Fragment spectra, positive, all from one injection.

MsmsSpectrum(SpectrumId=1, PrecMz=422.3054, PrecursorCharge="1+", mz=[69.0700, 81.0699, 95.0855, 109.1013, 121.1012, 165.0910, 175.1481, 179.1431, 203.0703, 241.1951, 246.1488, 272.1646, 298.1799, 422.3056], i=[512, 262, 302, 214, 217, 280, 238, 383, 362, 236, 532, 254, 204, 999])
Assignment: Ion formula probably C28H40NO2+. Retention 8.6 min.
Assigned peaks: 422.3056: C28H40NO2+ precursor; 298.1799: C19H24NO2+; 272.1646: C17H22NO2+; 246.1488: C15H20NO2+; 241.1951: C18H25+; 179.1431: C12H19O+; 175.1481: C13H19+; 165.0910: C10H13O2+; 121.1012: C9H13+; 109.1013: C8H13+; 95.0855: C7H11+; 81.0699: C6H9+; 69.0700: C5H9+

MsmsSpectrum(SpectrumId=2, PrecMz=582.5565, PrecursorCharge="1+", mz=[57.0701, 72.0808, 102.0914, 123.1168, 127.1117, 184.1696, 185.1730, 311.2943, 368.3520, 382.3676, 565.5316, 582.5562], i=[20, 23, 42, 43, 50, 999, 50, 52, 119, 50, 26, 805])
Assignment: Ion formula probably C35H72N3O3+. This scan alone may not settle the call. Retention 8.6 min.
Assigned peaks: 582.5562: C35H72N3O3+ precursor; 382.3676: C24H48NO2+; 368.3520: C23H46NO2+; 311.2943: C20H39O2+; 184.1696: C11H22NO+; 127.1117: C8H15O+; 123.1168: C9H15+; 102.0914: C5H12NO+

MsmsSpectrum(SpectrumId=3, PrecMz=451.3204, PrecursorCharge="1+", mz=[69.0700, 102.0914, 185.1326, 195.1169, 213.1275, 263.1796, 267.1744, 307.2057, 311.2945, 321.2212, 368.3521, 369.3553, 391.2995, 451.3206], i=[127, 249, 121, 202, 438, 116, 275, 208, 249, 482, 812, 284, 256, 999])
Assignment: Ion formula probably C30H43O3+. Retention 8.6 min.
Assigned peaks: 451.3206: C30H43O3+ precursor; 391.2995: C28H39O+; 321.2212: C23H29O+; 307.2057: C22H27O+; 267.1744: C19H23O+; 263.1796: C20H23+; 213.1275: C15H17O+; 195.1169: C15H15+; 185.1326: C14H17+; 69.0700: C5H9+

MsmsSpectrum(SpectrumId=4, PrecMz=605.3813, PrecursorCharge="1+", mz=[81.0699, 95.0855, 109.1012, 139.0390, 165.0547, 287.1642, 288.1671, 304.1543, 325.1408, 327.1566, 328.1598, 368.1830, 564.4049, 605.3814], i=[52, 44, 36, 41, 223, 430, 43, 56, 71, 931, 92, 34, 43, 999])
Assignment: C36H54NaO6+; most likely C36H54O6 as [M+Na]+. No structure assigned. Retention 8.6 min.
Assigned peaks: 605.3814: C36H54NaO6+ precursor; 327.1566: C18H24NaO4+; 325.1408: C18H22NaO4+; 287.1642: C18H23O3+; 165.0547: C9H9O3+; 139.0390: C7H7O3+; 95.0855: C7H11+; 81.0699: C6H9+

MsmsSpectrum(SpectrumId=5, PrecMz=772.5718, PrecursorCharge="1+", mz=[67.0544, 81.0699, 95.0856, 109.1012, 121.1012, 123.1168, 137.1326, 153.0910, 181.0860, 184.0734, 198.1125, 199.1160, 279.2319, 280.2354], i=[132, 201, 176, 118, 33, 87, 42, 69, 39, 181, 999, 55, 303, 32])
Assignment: Fragments with one fitting formula: 153.0910 C9H13O2+, 123.1168 C9H15+, 109.1012 C8H13+, 95.0856 C7H11+, 81.0699 C6H9+, 67.0544 C5H7+. Retention 8.7 min.

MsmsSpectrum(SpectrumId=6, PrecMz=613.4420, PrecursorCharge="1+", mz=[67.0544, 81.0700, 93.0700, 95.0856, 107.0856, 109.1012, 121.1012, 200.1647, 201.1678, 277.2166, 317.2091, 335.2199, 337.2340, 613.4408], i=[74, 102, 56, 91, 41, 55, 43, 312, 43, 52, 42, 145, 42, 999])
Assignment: Ion formula probably C33H61N2O8+. This scan alone may not settle the call. Retention 8.7 min.
Assigned peaks: 613.4408: C33H61N2O8+ precursor; 337.2340: C15H33N2O6+; 277.2166: C18H29O2+; 200.1647: C11H22NO2+; 121.1012: C9H13+; 109.1012: C8H13+; 107.0856: C8H11+; 95.0856: C7H11+; 93.0700: C7H9+; 81.0700: C6H9+; 67.0544: C5H7+

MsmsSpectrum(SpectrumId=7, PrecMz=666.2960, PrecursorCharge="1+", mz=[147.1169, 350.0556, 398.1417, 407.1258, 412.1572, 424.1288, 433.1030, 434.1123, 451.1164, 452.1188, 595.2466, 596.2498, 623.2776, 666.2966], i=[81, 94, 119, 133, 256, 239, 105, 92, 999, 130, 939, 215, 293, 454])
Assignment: Fragments with one fitting formula: 147.1169 C11H15+. Retention 8.7 min.

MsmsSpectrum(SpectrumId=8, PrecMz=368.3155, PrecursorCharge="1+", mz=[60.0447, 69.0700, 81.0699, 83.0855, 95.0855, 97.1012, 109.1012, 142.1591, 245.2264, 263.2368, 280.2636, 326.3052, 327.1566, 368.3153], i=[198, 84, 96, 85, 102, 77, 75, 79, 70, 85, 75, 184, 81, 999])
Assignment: C22H42NO3+; most likely C22H41NO3 as [M+H]+. No structure assigned. Retention 8.7 min.
Assigned peaks: 368.3153: C22H42NO3+ precursor; 326.3052: C20H40NO2+; 280.2636: C18H34NO+; 263.2368: C18H31O+; 142.1591: C9H20N+; 109.1012: C8H13+; 97.1012: C7H13+; 95.0855: C7H11+; 83.0855: C6H11+; 81.0699: C6H9+; 69.0700: C5H9+; 60.0447: C2H6NO+

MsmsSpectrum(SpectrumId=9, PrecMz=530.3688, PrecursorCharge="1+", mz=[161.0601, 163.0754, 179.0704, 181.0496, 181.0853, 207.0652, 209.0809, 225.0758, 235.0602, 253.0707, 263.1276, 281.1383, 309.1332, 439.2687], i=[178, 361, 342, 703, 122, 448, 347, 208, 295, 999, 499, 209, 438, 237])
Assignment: C28H52NO8+; most likely C28H48O8 as [M+NH4]+. No structure assigned. Retention 8.7 min.
Assigned peaks: 281.1383: C15H21O5+; 263.1276: C15H19O4+; 253.0707: C12H13O6+; 235.0602: C12H11O5+; 225.0758: C11H13O5+; 209.0809: C11H13O4+; 207.0652: C11H11O4+; 181.0853: C10H13O3+; 181.0496: C9H9O4+; 179.0704: C10H11O3+; 163.0754: C10H11O2+; 161.0601: C10H9O2+

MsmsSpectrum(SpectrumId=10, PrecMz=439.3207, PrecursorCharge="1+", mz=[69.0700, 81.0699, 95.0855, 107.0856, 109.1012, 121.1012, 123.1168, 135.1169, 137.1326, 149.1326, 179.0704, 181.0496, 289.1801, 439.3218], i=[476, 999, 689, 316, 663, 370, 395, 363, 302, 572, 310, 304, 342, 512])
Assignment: The ion is C29H43O3+. This scan alone may not settle the call. Retention 8.7 min.
Assigned peaks: 439.3218: C29H43O3+ precursor; 289.1801: C18H25O3+; 179.0704: C10H11O3+; 149.1326: C11H17+; 137.1326: C10H17+; 135.1169: C10H15+; 123.1168: C9H15+; 121.1012: C9H13+; 109.1012: C8H13+; 107.0856: C8H11+; 95.0855: C7H11+; 81.0699: C6H9+; 69.0700: C5H9+

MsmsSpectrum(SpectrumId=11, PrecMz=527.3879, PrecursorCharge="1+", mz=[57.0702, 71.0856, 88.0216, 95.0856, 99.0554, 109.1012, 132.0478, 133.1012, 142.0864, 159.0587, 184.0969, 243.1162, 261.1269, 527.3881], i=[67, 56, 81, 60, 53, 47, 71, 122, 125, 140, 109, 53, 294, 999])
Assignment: Ion formula probably C29H55N2O4S+. Retention 8.7 min.
Assigned peaks: 527.3881: C29H55N2O4S+ precursor; 184.0969: C9H14NO3+; 159.0587: C6H11N2OS+; 142.0864: C7H12NO2+; 133.1012: C10H13+; 132.0478: C5H10NOS+; 109.1012: C8H13+; 99.0554: C4H7N2O+; 95.0856: C7H11+; 88.0216: C3H6NS+; 71.0856: C5H11+; 57.0702: C4H9+

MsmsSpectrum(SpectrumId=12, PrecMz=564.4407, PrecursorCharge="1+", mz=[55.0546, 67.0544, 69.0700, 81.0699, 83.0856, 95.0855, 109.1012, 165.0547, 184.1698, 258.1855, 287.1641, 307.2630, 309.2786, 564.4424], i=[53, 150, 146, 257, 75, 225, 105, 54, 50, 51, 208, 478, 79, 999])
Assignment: Ranked ion formulas (unconfirmed): C37H58NO3+ 0.85. Assuming C37H58NO3+: peaks explained: 309.2786 C20H37O2+, 307.2630 C20H35O2+, 287.1641 C18H23O3+, 258.1855 C17H24NO+, 184.1698 C11H22NO+, 165.0547 C9H9O3+, 109.1012 C8H13+, 95.0855 C7H11+, 83.0856 C6H11+, 81.0699 C6H9+, 69.0700 C5H9+, 67.0544 C5H7+, 55.0546 C4H7+. Retention 8.7 min.

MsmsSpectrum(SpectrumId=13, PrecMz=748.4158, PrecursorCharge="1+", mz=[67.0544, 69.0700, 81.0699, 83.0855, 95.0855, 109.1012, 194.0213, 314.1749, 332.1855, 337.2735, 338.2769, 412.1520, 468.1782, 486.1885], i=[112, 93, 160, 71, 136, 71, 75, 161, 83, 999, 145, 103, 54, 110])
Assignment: Fragments with one fitting formula: 109.1012 C8H13+, 95.0855 C7H11+, 83.0855 C6H11+, 81.0699 C6H9+, 69.0700 C5H9+, 67.0544 C5H7+. Ranked ion formulas (unconfirmed): C42H58N3O9+ 0.32. Retention 8.7 min.

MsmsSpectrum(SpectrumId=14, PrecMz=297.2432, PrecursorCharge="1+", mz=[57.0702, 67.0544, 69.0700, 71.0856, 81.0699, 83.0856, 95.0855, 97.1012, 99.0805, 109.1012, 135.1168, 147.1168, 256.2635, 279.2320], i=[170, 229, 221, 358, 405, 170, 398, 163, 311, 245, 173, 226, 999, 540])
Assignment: The ion is C18H33O3+. Retention 8.8 min.
Assigned peaks: 279.2320: C18H31O2+; 147.1168: C11H15+; 135.1168: C10H15+; 109.1012: C8H13+; 99.0805: C6H11O+; 97.1012: C7H13+; 95.0855: C7H11+; 83.0856: C6H11+; 81.0699: C6H9+; 71.0856: C5H11+; 69.0700: C5H9+; 67.0544: C5H7+; 57.0702: C4H9+

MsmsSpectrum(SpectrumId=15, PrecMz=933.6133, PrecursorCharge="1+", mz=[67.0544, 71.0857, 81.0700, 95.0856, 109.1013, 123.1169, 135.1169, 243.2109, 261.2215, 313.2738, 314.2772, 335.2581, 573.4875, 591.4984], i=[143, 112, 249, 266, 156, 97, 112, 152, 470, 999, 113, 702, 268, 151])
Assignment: Fragments with one fitting formula: 135.1169 C10H15+, 123.1169 C9H15+, 109.1013 C8H13+, 95.0856 C7H11+, 81.0700 C6H9+, 71.0857 C5H11+, 67.0544 C5H7+. Retention 8.8 min.

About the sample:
Sample origin: Alternaria
MS platform: Q Exactive
Time: 3 weeks
Method: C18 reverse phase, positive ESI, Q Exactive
Material: fungal culture extract
Extract: ethyl acetate
Study: Chemical and Genetic Fungal Diversity
